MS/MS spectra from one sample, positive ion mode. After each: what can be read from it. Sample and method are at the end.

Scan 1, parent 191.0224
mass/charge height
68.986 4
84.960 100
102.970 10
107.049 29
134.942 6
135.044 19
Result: Likely inorganic or metal-containing ion. Estimated probability 0.80. RT = 2.4 min

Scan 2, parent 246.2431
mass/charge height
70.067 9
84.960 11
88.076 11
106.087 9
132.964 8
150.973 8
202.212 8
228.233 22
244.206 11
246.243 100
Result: The ion is C14H32NO2+. RT = 4.9 min

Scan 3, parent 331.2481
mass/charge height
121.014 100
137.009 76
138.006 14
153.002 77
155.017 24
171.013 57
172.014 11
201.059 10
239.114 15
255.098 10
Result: Tentative composition C18H35O5+. This ion alone may not settle the call. Some main peaks are unassigned, so the spectrum may be mixed. RT = 4.9 min

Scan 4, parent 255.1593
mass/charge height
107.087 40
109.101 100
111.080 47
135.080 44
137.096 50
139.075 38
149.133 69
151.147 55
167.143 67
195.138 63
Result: Likely formula C14H22O4 ([M+H]+, ion C14H23O4+). Estimated probability 0.89. RT = 5.5 min.
Peaks: 109.101 C8H13+; 111.080 C7H11O+; 135.080 C9H11O+; 137.096 C9H13O+; 139.075 C8H11O2+; 149.133 C11H17+; 167.143 C11H19O+ loss of C3H4O3; 195.138 C12H19O2+ loss of C2H4O2

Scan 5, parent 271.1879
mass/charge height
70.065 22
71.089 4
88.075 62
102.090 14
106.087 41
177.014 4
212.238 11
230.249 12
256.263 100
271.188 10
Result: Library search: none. Formula: undetermined. By mass alone: 106.087 C4H12NO2+, 70.065 C4H8N+. Possible markers: 70.065 (proline immonium). RT = 5.6 min

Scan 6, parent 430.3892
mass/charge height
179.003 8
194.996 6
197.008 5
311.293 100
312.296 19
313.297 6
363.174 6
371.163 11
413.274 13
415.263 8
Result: The ion is C25H52NO4+. A better scan would help confirm this. Estimated probability 0.97. RT = 7.6 min.
Peaks: 311.293 C20H39O2+

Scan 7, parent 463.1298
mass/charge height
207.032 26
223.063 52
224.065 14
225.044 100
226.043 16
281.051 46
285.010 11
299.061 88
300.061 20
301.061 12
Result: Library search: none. Formula: undetermined. RT = 8.1 min

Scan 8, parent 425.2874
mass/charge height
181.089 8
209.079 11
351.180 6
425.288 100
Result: Tentative composition C22H42NaO6+. RT = 8.4 min

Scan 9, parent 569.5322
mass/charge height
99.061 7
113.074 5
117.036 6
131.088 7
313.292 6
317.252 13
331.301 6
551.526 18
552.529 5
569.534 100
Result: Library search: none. Formula: undetermined. RT = 8.7 min

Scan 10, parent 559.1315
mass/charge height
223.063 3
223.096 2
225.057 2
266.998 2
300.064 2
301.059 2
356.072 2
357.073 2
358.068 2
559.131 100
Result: Likely siloxane background ion. A better scan would help confirm this. Estimated probability 0.93. RT = 8.7 min

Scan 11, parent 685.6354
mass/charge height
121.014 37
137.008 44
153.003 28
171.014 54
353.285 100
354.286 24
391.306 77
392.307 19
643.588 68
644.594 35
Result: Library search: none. Tentative formulas, best first: C42H85O6+, score 0.69. If right, neutral C42H84O6, [M+H]+. Assuming C42H85O6+: main product ions: 643.588 C39H79O6+, 391.306 C21H43O6+, 137.008 C3H5O6+, 121.014 C3H5O5+. Neutral losses: C3H6 to 643.588. RT = 8.7 min

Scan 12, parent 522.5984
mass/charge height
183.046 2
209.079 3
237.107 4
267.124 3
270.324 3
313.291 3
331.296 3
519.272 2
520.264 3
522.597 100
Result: Tentative composition C36H76N+. RT = 9.1 min

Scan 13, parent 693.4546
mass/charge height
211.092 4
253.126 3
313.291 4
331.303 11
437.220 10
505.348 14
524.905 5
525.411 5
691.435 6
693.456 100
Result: The ion is C37H66NaO10+. A better scan would help confirm this. RT = 9.2 min

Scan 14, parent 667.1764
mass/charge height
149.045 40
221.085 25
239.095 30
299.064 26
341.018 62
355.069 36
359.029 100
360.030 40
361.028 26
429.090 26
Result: Likely siloxane background ion. Estimated probability 0.95. RT = 9.7 min

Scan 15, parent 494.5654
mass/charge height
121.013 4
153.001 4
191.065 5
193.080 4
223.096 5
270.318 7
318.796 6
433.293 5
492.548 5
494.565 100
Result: Tentative composition C34H72N+. RT = 9.7 min

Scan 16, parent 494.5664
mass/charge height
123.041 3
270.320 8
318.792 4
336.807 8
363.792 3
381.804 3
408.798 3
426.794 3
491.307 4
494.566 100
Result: Tentative composition C34H72N+. A better scan would help confirm this. RT = 10.2 min

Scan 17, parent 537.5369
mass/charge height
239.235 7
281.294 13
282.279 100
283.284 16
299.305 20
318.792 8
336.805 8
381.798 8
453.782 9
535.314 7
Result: [M+H]+ of C34H68N2O2; a weak lead is N-[2-(hexadecanoylamino)ethyl]hexadecanamide, CCCCCCCCCCCCCCCC(=O)NCCNC(=O)CCCCCCCCCCCCCCC or something close to it. Likely class: Fatty Acyls. Estimated probability 0.68. RT = 10.3 min.
Candidates for C34H68N2O2 [M+H]+, with the chance of each: N-[2-(hexadecanoylamino)ethyl]hexadecanamide, CCCCCCCCCCCCCCCC(=O)NCCNC(=O)CCCCCCCCCCCCCCC 68%; not listed 32%
Peaks: 282.279 C18H36NO+; 299.305 C18H39N2O+

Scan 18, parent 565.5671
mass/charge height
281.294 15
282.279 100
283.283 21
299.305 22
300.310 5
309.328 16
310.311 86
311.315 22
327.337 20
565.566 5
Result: Likely N-[2-(hexadecanoylamino)ethyl]octadecanamide, CCCCCCCCCCCCCCCCCC(=O)NCCNC(=O)CCCCCCCCCCCCCCC or a close isomer (C36H72N2O2, [M+H]+). Likely class: Fatty Acyls. Estimated probability 0.73. RT = 10.3 min.
Candidates for C36H72N2O2 [M+H]+, with the chance of each: N-[2-(hexadecanoylamino)ethyl]octadecanamide, CCCCCCCCCCCCCCCCCC(=O)NCCNC(=O)CCCCCCCCCCCCCCC 73%; not listed 27%
Peaks: 281.294 C18H37N2+; 282.279 C18H36NO+; 299.305 C18H39N2O+; 309.328 C20H41N2+; 310.311 C20H40NO+; 327.337 C20H43N2O+; 565.566 C36H73N2O2+ precursor

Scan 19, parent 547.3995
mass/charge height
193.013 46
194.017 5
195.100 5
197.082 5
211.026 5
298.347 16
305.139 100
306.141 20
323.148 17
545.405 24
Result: Likely formula C33H54O6 ([M+H]+, ion C33H55O6+). Likely class: Benzene and substituted derivatives. Estimated probability 0.98. RT = 11.0 min.
Candidates for C33H54O6 [M+H]+, with the chance of each: Tris(2-ethylhexyl)trimellitate, CCCCC(CC)COC(=O)c1ccc(C(=O)OCC(CC)CCCC)c(C(=O)OCC(CC)CCCC)c1 27%; trioctyl benzene-1,2,4-tricarboxylate, CCCCCCCCOC(=O)c1ccc(C(=O)OCCCCCCCC)c(C(=O)OCCCCCCCC)c1 19%; tris(6-methylheptyl) benzene-1,2,4-tricarboxylate, CC(C)CCCCCOC(=O)c1ccc(C(=O)OCCCCCC(C)C)c(C(=O)OCCCCCC(C)C)c1 5%; trioctan-2-yl benzene-1,2,4-tricarboxylate, CCCCCCC(C)OC(=O)c1ccc(C(=O)OC(C)CCCCCC)c(C(=O)OC(C)CCCCCC)c1 4%; not listed 45%
Peaks: 193.013 C9H5O5+; 197.082 C10H13O4+; 305.139 C17H21O5+; 323.148 C17H23O6+

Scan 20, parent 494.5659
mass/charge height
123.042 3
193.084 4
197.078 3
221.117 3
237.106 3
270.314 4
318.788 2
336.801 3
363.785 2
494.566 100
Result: Tentative composition C34H72N+. RT = 11.2 min

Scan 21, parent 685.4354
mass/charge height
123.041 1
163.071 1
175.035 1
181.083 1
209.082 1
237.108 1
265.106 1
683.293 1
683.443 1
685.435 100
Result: Tentative composition C42H63NaO4P+. A better scan would help confirm this. RT = 11.4 min

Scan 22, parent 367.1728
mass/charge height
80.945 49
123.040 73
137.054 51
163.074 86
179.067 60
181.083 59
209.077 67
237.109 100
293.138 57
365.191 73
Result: Tentative composition C17H28NaO7+. A better scan would help confirm this. RT = 11.5 min

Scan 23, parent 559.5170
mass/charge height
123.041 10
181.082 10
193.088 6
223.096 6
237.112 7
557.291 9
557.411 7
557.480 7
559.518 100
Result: The ion is C34H68N2NaO2+. This ion alone may not settle the call. RT = 11.5 min

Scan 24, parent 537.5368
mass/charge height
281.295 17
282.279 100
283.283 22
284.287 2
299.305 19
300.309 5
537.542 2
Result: [M+H]+ of C34H68N2O2; a weak lead is N-[2-(hexadecanoylamino)ethyl]hexadecanamide, CCCCCCCCCCCCCCCC(=O)NCCNC(=O)CCCCCCCCCCCCCCC or something close to it. Estimated probability 0.68. RT = 11.7 min.
Candidates for C34H68N2O2 [M+H]+, with the chance of each: N-[2-(hexadecanoylamino)ethyl]hexadecanamide, CCCCCCCCCCCCCCCC(=O)NCCNC(=O)CCCCCCCCCCCCCCC 68%; not listed 32%
Peaks: 281.295 C18H37N2+; 282.279 C18H36NO+; 299.305 C18H39N2O+

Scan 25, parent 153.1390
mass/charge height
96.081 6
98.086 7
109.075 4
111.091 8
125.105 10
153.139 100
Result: The ion is C9H17N2+. A better scan would help confirm this. RT = 11.8 min

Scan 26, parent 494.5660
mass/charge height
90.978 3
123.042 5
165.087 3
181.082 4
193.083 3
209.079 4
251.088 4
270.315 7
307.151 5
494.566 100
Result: Tentative composition C34H72N+. RT = 11.9 min

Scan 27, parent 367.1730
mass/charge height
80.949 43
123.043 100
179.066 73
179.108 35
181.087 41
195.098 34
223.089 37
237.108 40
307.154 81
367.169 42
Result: Tentative composition C17H28NaO7+. A better scan would help confirm this. RT = 12.0 min

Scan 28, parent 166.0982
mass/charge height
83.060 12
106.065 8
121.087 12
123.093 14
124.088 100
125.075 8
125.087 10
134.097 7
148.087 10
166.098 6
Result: Likely formula C8H11N3O ([M+H]+, ion C8H12N3O+). A better scan would help confirm this. Estimated probability 0.77. RT = 12.2 min.
Peaks: 83.060 C4H7N2+ loss of C4H5NO; 106.065 C7H8N+ loss of CH4N2O; 124.088 C6H10N3+ loss of C2H2O; 148.087 C8H10N3+ loss of H2O; 166.098 C8H12N3O+ precursor

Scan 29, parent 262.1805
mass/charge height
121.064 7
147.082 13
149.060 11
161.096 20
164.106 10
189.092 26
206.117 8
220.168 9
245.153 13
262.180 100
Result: The ion is C16H24NO2+. Estimated probability 0.98. RT = 12.2 min.
Peaks: 121.064 C8H9O+; 149.060 C9H9O2+; 161.096 C11H13O+; 164.106 C10H14NO+ loss of C6H10O; 206.117 C12H16NO2+ loss of C4H8; 245.153 C16H21O2+ loss of NH3; 262.180 C16H24NO2+ precursor

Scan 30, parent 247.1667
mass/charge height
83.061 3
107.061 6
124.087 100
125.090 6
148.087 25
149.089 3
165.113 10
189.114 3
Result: Tentative composition C12H19N6+. Estimated probability 0.74. RT = 12.2 min.
Peaks: 107.061 C6H7N2+; 124.087 C6H10N3+; 148.087 C8H10N3+ loss of C4H9N3; 165.113 C8H13N4+ loss of C4H6N2

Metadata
Acquired on: maXis
Study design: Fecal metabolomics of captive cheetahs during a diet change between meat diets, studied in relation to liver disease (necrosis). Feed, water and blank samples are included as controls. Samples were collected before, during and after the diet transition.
Method: C18 positive ESI maXis
Run type: blank
Dataset: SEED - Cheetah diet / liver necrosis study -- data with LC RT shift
